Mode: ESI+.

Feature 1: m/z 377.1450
strong (>30%): 243.0871 [C12H11N4O2+ (loss of C5H10O4)]
medium (5-30%): 110.0695 120.0782 129.1013 [C6H13N2O+] 130.0671 172.0873 [C10H10N3+] 195.0832 216.0757 [C11H10N3O2+ (loss of C6H11NO4)] 233.1646 [C14H21N2O+ (loss of C3N2O5)] 244.0883 261.1362 277.1167 [C14H17N2O4+ (loss of C3H4N2O2)] 359.1361 [C17H19N4O5+ (loss of H2O)] 377.1473 [precursor]
Annotation: [M+H]+ of C17H20N4O6; best candidate, uncertain: Riboflavin, Cc1cc2nc3c(=O)[nH]c(=O)nc-3n(CC(O)C(O)C(O)CO)c2cc1C. Class: Pteridines and derivatives. Retention 2.9 min.
Possible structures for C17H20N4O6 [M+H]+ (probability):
- Riboflavin, Cc1cc2nc3c(=O)[nH]c(=O)nc-3n(CC(O)C(O)C(O)CO)c2cc1C: 0.66
- Cc1cc2nc(-c3nnco3)c(=O)n(CC(O)C(O)C(O)CO)c2cc1C: 0.06
- Cc1cccc2c1nc1c(=O)n(C)c(=O)nc-1n2CC(O)C(O)C(O)CO: 0.06
- Cc1cc2nc3[nH]c(=O)n(CC(O)C(O)C(O)CO)c(=O)c3nc2cc1C: 0.05
- something else: 0.17

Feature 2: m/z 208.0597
strong (>30%): 144.0433 [C9H6NO+ (loss of CH2O2 + H2O)] 162.0546 [C9H8NO2+ (loss of CH2O2)]
medium (5-30%): 116.0503 134.0588 [C8H8NO+ (loss of C2H2O3)] 148.0388 [C8H6NO2+ (loss of C2H4O2)] 163.0559
Annotation: Ion formula probably C10H10NO4+. The call may need more than this one scan. Retention 0.8 min.
Possible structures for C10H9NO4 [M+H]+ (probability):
- 2-(7-hydroxy-2-oxo-1,3-dihydroindol-3-yl)acetic acid, O=C(O)CC1C(=O)Nc2c(O)cccc21: 0.10
- 2-(6-hydroxy-2-oxo-1,3-dihydroindol-3-yl)acetic acid, O=C(O)CC1C(=O)Nc2cc(O)ccc21: 0.03
- something else: 0.87

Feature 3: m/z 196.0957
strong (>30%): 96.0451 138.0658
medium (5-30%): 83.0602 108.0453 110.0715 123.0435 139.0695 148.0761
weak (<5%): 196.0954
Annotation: Composition C10H14NO3+; not identified further. A better scan would help confirm this. Retention 0.4 min.

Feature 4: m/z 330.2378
strong (>30%): 105.0344 149.0598 [C9H9O2+ (loss of C7H23N3O2)]
medium (5-30%): 72.0844 86.0984 110.0726 120.0835 132.0993 150.0631 171.1490 [C9H19N2O+ (loss of C7H13NO3)] 173.1290 [C8H17N2O2+ (loss of C8H15NO2)] 231.1667 233.1272 328.0999 328.1507
Annotation: Likely formula C16H31N3O4 ([M+H]+, ion C16H32N3O4+). A better scan would help confirm this. Retention 2.9 min.
Possible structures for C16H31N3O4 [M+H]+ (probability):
- Leu-Val-Val, CC(C)CC(N)C(=O)NC(C(=O)NC(C(=O)O)C(C)C)C(C)C: 0.07
- Ile-Val-Val, CCC(C)C(N)C(=O)NC(C(=O)NC(C(=O)O)C(C)C)C(C)C: 0.04
- Val-Leu-Val, CC(C)CC(NC(=O)C(N)C(C)C)C(=O)NC(C(=O)O)C(C)C: 0.04
- something else: 0.85

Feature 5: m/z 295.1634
strong (>30%): 195.1120 [C10H15N2O2+ (loss of C5H8O2)] 295.1646 [precursor]
medium (5-30%): 95.0621 110.0714 133.0741 136.0745 [C8H10NO+ (loss of C7H13NO3)] 177.1004 196.1163
weak (<5%): 84.0826
Annotation: Composition C15H23N2O4+; not identified further. A better scan would help confirm this. Retention 2.4 min.

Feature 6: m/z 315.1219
strong (>30%): 105.0343 [C7H5O+] 149.0591 [C9H9O2+ (loss of C9H10O3)]
medium (5-30%): 130.0663 150.0634 157.0756 159.1152
weak (<5%): 313.1704
Annotation: [M+H]+ of C18H18O5; a weak lead is Diethylene glycol dibenzoate, O=C(OCCOCCOC(=O)c1ccccc1)c1ccccc1 or something close to it. A better scan would help confirm this. Retention 2.4 min.
Possible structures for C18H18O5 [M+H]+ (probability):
- Diethylene glycol dibenzoate, O=C(OCCOCCOC(=O)c1ccccc1)c1ccccc1: 0.34
- something else: 0.66

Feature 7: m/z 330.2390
strong (>30%): 149.0593 [C9H9O2+ (loss of C7H23N3O2)]
medium (5-30%): 86.0977 105.0340 [C7H5O+] 167.0767 185.1619 233.1275 328.1572
weak (<5%): 72.0827 150.0623 152.0720 228.0992
Annotation: Likely formula C16H31N3O4 ([M+H]+, ion C16H32N3O4+). A better scan would help confirm this. Retention 2.8 min.
Possible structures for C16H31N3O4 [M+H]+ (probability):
- Val-Val-Ile, CCC(C)C(NC(=O)C(NC(=O)C(N)C(C)C)C(C)C)C(=O)O: 0.06
- Val-Val-Leu, CC(C)CC(NC(=O)C(NC(=O)C(N)C(C)C)C(C)C)C(=O)O: 0.04
- something else: 0.90

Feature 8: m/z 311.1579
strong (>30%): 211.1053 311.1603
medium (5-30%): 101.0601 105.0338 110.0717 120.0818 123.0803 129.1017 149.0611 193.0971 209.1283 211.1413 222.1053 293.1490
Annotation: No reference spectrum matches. No formula scored well. Low-mass fragments fit 123.0803 C8H11O+, 101.0601 C5H9O2+. Retention 2.6 min.

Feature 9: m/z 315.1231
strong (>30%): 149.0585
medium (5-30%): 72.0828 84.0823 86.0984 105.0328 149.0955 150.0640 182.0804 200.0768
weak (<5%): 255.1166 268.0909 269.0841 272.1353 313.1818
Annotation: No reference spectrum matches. Tentative formulas, best first: C19H15N4O+ (45% of fragment height). Retention 2.8 min.

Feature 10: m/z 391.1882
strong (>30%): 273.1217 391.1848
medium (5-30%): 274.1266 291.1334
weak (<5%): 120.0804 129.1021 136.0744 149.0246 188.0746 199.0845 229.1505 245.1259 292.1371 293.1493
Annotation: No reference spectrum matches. No formula scored well. Low-mass fragments fit 129.1021 C6H13N2O+, 120.0804 C8H10N+. Retention 3.0 min.

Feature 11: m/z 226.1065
strong (>30%): 126.0546 [C6H8NO2+ (loss of C5H8O2)]
medium (5-30%): 127.0380 [C6H7O3+ (loss of C5H9NO)] 128.9486 163.0824 164.0645 208.1005 226.1072 [precursor]
weak (<5%): 70.0676 127.0623 137.0928 138.0545 [C7H8NO2+ (loss of C4H8O2)] 151.0849 224.1409
Annotation: Ion formula probably C11H16NO4+. A better scan would help confirm this. Retention 0.8 min.

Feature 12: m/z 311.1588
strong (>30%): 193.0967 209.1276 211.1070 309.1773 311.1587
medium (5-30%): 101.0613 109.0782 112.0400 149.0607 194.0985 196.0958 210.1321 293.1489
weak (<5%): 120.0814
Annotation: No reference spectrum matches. No formula scored well. Mass differences fit H2O to 293.1489. Retention 2.7 min.

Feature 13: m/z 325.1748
strong (>30%): 207.1129 [C11H15N2O2+ (loss of C5H10O3)] 325.1761 [precursor]
medium (5-30%): 82.0681 101.0606 107.0610 [C6H7N2+] 189.1011 [C11H13N2O+ (loss of C5H12O4)] 208.1138 225.1231 [C11H17N2O3+ (loss of C5H8O2)]
Annotation: Ion formula probably C16H25N2O5+. A better scan would help confirm this. Retention 2.3 min.

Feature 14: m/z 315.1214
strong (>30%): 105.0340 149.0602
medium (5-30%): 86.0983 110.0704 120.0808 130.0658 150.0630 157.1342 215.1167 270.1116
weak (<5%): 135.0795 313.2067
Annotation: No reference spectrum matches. No formula scored well. Low-mass fragments fit 120.0808 C8H10N+, 110.0704 C5H8N3+. Retention 3.0 min.

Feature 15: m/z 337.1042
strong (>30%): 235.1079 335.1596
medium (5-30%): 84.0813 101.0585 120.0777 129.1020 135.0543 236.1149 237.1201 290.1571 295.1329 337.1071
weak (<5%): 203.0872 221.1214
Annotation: Ion formula probably C18H18NaO5+. Another ion of the same compound would help confirm this. Retention 2.8 min.

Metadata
Organism or sample type: Homo sapiens
Acquired on: maXis
Study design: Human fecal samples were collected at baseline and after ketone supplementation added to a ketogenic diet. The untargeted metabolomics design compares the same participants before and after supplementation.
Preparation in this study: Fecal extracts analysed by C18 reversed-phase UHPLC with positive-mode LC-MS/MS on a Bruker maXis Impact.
Time: post supplementation
Material: feces
Treatment: ketone supplementation with ketogenic diet
Method: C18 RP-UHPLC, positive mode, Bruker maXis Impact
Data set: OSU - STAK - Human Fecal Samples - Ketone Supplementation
